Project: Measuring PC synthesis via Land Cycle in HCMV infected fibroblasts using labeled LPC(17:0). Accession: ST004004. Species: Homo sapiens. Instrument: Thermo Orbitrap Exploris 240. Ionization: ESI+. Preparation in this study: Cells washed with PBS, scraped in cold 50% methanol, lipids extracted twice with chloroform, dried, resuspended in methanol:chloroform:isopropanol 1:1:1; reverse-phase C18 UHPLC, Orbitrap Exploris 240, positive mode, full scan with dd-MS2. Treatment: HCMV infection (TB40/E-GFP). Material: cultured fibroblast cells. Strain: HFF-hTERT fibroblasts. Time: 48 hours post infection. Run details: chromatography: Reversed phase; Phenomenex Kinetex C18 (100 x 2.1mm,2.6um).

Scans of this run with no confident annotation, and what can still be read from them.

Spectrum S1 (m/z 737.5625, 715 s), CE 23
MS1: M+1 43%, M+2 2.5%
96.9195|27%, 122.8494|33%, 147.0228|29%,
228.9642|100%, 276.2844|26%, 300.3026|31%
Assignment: Tentative composition C49H78KO2+. This ion alone may not settle the call.

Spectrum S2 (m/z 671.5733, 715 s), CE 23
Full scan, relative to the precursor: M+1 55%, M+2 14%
228.9638|1%, 303.2293|15% = C18H32NaO2+, 369.3522|1% = C27H45+,
671.5727|100% = C45H76NaO2+ (precursor)
Assignment: Tentatively the lipid CE 18:2 (C45H76O2, [M+Na]+). Confidence 0.60.

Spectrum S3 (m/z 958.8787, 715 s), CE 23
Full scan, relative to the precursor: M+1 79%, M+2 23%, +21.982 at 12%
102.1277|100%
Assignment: Tentative composition C61H116NO6+. Confidence 0.67.

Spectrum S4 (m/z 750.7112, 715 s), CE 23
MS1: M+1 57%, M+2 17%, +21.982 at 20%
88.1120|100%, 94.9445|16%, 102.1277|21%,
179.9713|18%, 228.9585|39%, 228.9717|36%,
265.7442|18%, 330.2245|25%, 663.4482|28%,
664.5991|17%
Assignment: Tentative composition C51H92NO2+.

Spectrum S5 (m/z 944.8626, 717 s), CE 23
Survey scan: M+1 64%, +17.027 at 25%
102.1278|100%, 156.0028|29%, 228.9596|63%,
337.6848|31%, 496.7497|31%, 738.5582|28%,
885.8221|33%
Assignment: Tentative composition C60H114NO6+. Some main peaks are unassigned, so the spectrum may be mixed.

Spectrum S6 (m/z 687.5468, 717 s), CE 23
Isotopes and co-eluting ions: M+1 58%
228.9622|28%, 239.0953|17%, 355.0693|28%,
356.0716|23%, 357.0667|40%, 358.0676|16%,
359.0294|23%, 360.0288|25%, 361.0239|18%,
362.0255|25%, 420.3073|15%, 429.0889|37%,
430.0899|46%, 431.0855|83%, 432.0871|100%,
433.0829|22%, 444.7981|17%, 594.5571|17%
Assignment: Tentative composition C45H76KO2+. This ion alone may not settle the call. Some main peaks are unassigned, so the spectrum may be mixed.

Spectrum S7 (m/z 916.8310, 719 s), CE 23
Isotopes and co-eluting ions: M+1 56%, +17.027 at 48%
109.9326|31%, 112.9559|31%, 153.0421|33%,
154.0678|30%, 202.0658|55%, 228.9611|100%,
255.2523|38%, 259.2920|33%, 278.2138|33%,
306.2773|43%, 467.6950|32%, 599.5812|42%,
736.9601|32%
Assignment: Tentative composition C58H110NO6+.

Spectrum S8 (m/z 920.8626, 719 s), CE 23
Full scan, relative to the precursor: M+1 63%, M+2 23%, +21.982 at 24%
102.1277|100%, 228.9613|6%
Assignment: Tentative composition C58H114NO6+. Likely class: Glycerolipids. Confidence 0.87.
